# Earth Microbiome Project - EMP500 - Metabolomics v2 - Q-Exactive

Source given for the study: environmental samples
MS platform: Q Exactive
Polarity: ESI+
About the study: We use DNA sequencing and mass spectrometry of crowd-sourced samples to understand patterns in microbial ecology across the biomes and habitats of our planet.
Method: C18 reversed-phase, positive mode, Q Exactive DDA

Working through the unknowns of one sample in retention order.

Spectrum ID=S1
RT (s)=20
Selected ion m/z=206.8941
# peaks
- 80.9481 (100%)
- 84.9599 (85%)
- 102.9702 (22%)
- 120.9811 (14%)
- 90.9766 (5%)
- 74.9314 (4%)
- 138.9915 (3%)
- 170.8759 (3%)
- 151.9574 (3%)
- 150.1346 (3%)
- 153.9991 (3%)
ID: Reads as inorganic or metal-containing ion. (p = 0.80)

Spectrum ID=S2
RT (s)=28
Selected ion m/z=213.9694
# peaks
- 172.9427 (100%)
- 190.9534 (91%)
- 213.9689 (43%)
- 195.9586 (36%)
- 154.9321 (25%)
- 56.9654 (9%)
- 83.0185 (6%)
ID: Reads as inorganic or metal-containing ion. (p = 0.80)

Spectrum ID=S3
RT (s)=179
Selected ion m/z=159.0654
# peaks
- 57.0340 (100%) (C3H5O+)
- 159.0655 (46%) (precursor)
- 55.9350 (30%)
- 128.9508 (23%)
- 117.9595 (17%)
- 146.9614 (16%)
- 61.0290 (15%) (C2H5O2+ (loss of C5H6O2))
- 117.0547 (13%) (C5H9O3+ (loss of C2H2O))
- 90.9768 (13%)
- 135.9452 (13%)
- 153.9555 (12%)
- 135.9700 (8%)
- 76.9333 (6%)
- 100.0756 (6%)
- 72.9372 (5%)
- 76.0423 (4%)
- 68.0822 (4%)
ID: Best ion formula, uncertain: C7H11O4+. (p = 0.74).
Structure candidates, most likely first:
  Glyceryl diacetate, CC(=O)OCC(CO)OC(C)=O as [M+H-H2O]+, p=0.28
  (3-acetyloxy-2-hydroxypropyl) acetate, CC(=O)OCC(O)COC(C)=O as [M+H-H2O]+, p=0.06
  2-acetyloxyprop-1-enyl acetate, CC(=O)OC=C(C)OC(C)=O as [M+H]+, p=0.03
  something else, p=0.63

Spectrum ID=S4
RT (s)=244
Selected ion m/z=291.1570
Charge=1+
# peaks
- 291.1573 (100%) (precursor)
- 273.1830 (12%)
- 90.9768 (8%)
- 119.0856 (6%) (C9H11+)
- 144.0934 (6%) (C11H12+•)
- 93.0698 (6%) (C7H9+)
- 117.0696 (6%) (C9H9+)
- 147.1024 (6%) (C7H15O3+)
- 123.0794 (5%)
- 154.1787 (5%)
ID: C15H24NaO4+; most likely C15H24O4 as [M+Na]+. No structure assigned. This scan alone may not settle the call. (p = 0.71)

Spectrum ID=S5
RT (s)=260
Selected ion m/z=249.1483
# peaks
- 137.0598 (100%) (C8H9O2+)
- 107.0856 (29%) (C8H11+)
- 249.1476 (27%) (precursor)
- 81.0701 (15%) (C6H9+)
- 79.0545 (12%) (C6H7+)
- 109.0646 (12%) (C7H9O+)
- 95.0856 (12%) (C7H11+)
- 91.0545 (11%) (C7H7+)
- 119.0855 (9%) (C9H11+)
- 93.0701 (8%) (C7H9+)
- 135.1169 (8%) (C10H15+)
- 121.1011 (8%) (C9H13+)
- 111.0444 (6%) (C6H7O2+)
- 203.1432 (6%) (C14H19O+ (loss of CH2O2))
- 147.1173 (6%) (C11H15+)
- 185.1324 (6%) (C14H17+ (loss of CH2O2 + H2O))
- 130.1559 (6%)
- 133.1006 (5%) (C10H13+)
- 69.0703 (5%) (C5H9+)
- 99.8588 (4%)
ID: C15H21O3+; most likely C15H20O3 as [M+H]+. No structure assigned. (p = 0.83)

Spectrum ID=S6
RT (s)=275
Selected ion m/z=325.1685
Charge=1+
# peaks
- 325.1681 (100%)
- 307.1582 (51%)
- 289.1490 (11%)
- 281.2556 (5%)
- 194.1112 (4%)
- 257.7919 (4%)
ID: Precursor loses H2O to 307.1582. Formula candidates: C14H29O6S+, score 0.11.

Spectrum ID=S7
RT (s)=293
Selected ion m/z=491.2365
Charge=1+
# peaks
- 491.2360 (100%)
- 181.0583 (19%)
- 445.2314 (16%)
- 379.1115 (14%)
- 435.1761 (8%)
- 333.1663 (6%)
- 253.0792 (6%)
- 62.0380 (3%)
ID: Precursor loses CH2O2 to 445.2314. Formula candidates: C23H36N2NaO8+, score 0.34.

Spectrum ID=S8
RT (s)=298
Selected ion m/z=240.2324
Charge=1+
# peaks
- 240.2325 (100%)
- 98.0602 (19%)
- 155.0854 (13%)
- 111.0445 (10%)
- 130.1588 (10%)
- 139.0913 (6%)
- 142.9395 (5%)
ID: Best ion formula, uncertain: C15H30NO+. This scan alone may not settle the call.

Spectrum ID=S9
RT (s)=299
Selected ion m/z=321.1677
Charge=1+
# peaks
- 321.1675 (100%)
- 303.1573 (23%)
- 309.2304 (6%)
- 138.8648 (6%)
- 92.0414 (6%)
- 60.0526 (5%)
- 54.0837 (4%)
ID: Best ion formula, uncertain: C16H26NaO5+. This scan alone may not settle the call.

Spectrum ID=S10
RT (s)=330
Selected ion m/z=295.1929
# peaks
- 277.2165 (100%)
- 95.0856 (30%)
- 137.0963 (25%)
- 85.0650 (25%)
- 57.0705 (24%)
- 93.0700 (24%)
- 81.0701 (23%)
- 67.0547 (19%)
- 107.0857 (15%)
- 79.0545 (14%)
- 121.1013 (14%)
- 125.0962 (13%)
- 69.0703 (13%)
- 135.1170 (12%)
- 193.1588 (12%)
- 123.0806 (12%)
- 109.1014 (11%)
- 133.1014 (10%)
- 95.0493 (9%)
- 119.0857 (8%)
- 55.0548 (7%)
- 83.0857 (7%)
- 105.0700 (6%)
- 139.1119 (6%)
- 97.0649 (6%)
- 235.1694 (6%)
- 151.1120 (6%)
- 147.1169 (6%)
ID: Small ions: 147.1169 C11H15+, 135.1170 C10H15+, 133.1014 C10H13+, 121.1013 C9H13+, 119.0857 C9H11+, 109.1014 C8H13+, 107.0857 C8H11+, 105.0700 C8H9+, 95.0856 C7H11+, 95.0493 C6H7O+, 93.0700 C7H9+, 85.0650 C5H9O+, 83.0857 C6H11+, 81.0701 C6H9+, 79.0545 C6H7+, 69.0703 C5H9+, 67.0547 C5H7+.

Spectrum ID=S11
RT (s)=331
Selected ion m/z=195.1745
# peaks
- 195.1745 (100%) (precursor)
- 136.0475 (32%)
- 79.0545 (27%) (C6H7+)
- 93.0699 (19%) (C7H9+)
- 67.0548 (18%) (C5H7+)
- 81.0704 (17%) (C6H9+)
- 95.0855 (16%) (C7H11+)
- 85.1014 (13%) (C6H13+)
- 121.1012 (13%) (C9H13+ (loss of C4H10O))
- 135.0442 (13%)
- 107.0856 (12%) (C8H11+ (loss of C5H12O))
- 113.0961 (11%) (C7H13O+ (loss of C6H10))
- 58.0657 (11%)
- 135.1170 (7%) (C10H15+ (loss of C3H8O))
- 149.1323 (5%) (C11H17+ (loss of C2H6O))
- 57.0702 (5%) (C4H9+)
- 55.0548 (5%) (C4H7+)
- 59.0691 (4%)
- 111.0808 (4%) (C7H11O+ (loss of C6H12))
- 95.0493 (4%) (C6H7O+)
- 177.1268 (4%)
- 149.0956 (4%)
- 83.0857 (3%) (C6H11+)
ID: Composition C13H23O+; not identified further. (p = 0.99)

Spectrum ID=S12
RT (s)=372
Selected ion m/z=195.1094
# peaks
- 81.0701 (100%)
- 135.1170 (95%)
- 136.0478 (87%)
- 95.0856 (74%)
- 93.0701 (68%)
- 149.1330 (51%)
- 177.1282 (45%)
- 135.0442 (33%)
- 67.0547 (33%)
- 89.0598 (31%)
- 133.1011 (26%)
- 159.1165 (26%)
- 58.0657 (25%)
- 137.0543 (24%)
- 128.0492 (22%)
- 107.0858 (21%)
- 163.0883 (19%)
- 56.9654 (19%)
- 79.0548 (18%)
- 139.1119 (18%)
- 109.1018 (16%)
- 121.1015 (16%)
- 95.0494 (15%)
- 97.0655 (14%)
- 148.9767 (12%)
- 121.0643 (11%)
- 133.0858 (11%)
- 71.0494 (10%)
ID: Small ions: 149.1330 C11H17+, 135.1170 C10H15+, 133.1011 C10H13+, 133.0858 C6H13O3+, 121.1015 C9H13+, 95.0856 C7H11+, 89.0598 C4H9O2+, 81.0701 C6H9+, 71.0494 C4H7O+, 67.0547 C5H7+. Commonly read as 89.0598 (polyethylene glycol unit), though other structures fit.

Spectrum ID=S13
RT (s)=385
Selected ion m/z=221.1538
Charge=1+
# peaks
- 221.1537 (100%) (precursor)
- 179.1067 (31%) (C11H15O2+ (loss of C3H6))
- 165.0546 (31%)
- 161.0961 (15%) (C11H13O+ (loss of C3H8O))
- 57.0705 (11%) (C4H9+)
- 137.0601 (9%) (C8H9O2+ (loss of C6H12))
- 90.9766 (9%)
- 95.0491 (7%) (C6H7O+)
- 95.0854 (5%) (C7H11+)
- 203.1070 (4%)
- 107.0857 (3%) (C8H11+)
- 81.0701 (3%) (C6H9+)
- 175.1118 (3%) (C12H15O+ (loss of C2H6O))
- 203.1783 (2%)
- 161.1332 (2%) (C12H17+ (loss of C2H4O2))
- 67.0547 (2%) (C5H7+)
- 71.0496 (2%) (C4H7O+)
- 72.0868 (2%)
- 193.1206 (2%)
ID: C14H21O2+; most likely C14H20O2 as [M+H]+. No structure assigned. (p = 0.72)

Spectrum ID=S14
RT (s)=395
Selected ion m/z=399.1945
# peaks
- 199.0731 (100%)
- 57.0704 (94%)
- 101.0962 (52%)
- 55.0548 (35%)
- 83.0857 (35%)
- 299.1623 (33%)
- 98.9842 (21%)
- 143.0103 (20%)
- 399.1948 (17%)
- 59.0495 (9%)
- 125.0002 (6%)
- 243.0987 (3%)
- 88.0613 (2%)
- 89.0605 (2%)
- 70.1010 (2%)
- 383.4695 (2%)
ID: Small ions: 101.0962 C6H13O+, 83.0857 C6H11+, 59.0495 C3H7O+.

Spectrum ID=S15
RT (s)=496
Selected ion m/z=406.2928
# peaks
- 266.1725 (100%) (C13H25NNaO3+)
- 248.1617 (50%) (C13H23NNaO2+)
- 406.2924 (41%) (precursor)
- 327.4379 (6%)
- 173.4537 (5%)
- 127.1868 (5%)
- 71.6531 (5%)
- 135.6214 (4%)
- 63.7960 (4%)
- 54.4722 (4%)
- 62.4514 (4%)
ID: Best ion formula, uncertain: C22H41NNaO4+. (p = 0.65)
